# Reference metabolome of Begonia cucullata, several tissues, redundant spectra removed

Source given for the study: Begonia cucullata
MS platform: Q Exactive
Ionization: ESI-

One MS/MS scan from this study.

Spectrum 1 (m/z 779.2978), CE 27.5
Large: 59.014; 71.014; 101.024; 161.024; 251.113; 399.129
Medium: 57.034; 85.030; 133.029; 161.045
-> Low-mass fragments fit 101.024 C4H5O3-, 71.014 C3H3O2-, 59.014 C2H3O2-. Formula: undetermined. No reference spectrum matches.
